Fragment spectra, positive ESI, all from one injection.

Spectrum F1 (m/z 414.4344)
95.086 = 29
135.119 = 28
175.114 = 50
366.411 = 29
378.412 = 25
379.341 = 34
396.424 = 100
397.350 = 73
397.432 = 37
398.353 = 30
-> Ion formula probably C26H56NO2+. Observed at 9.2 min.

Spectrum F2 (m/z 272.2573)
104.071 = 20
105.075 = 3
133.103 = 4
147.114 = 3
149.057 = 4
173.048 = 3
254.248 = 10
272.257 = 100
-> Ion formula probably C16H34NO2+. Observed at 5.4 min.
Peak formulas, by exact mass: 272.257 C16H34NO2+ precursor | 254.248 C16H32NO+ (loss of H2O) | 133.103 C10H13+ (loss of C6H21NO2) | 104.071 C4H10NO2+ (loss of C12H24)
Structure candidates for C16H33NO2 [M+H]+, most likely first: 2-(Dodecyldimethylammonio)acetate, CCCCCCCCCCCC[N+](C)(C)CC(=O)[O-]: 31% | something else: 69%

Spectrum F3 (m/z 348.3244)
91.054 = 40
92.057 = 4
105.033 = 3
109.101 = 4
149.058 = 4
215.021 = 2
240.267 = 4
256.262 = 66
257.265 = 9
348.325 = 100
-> C23H42NO+; most likely C23H42NO as [M]+. No structure assigned. Likely class: Benzene and substituted derivatives. Observed at 5.4 min.
Peak formulas, by exact mass: 348.325 C23H42NO+ precursor | 256.262 C16H34NO+ (loss of C7H8) | 240.267 C16H34N+ (loss of C7H8O) | 109.101 C8H13+ | 105.033 C7H5O+ | 91.054 C7H7+
Structure candidates for C23H42NO [M]+, most likely first: CCCCCCCCCCCCC(O)C[N+](C)(C)Cc1ccccc1 (in silico): 16% | something else: 84%

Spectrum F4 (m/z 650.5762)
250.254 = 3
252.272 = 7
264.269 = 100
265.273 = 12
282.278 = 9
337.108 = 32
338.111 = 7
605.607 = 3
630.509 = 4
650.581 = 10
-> Ion formula probably C38H77NNaO5+. Another ion of the same compound would help confirm this. Observed at 11.7 min.
Peak formulas, by exact mass: 282.278 C18H36NO+ | 252.272 C17H34N+

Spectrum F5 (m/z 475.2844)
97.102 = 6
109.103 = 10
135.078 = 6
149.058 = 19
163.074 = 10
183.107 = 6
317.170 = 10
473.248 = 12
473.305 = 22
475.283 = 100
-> Small ions: 109.103 C8H13+, 97.102 C7H13+. Observed at 5.6 min.

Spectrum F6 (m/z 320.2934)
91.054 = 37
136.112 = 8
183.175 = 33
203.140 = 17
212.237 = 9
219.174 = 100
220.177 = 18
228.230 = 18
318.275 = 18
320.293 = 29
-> Ranked ion formulas (unconfirmed): C21H38NO+ (score 0.18, explains 54%). Observed at 5.5 min.

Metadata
Sample origin: Homo sapiens
MS platform: maXis
Preparation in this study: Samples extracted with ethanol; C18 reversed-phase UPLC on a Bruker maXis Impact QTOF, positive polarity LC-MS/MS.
Method: C18 RP-UPLC maXis Impact positive mode
Clinical group: healthy late preterm infant
Material: feces
MassIVE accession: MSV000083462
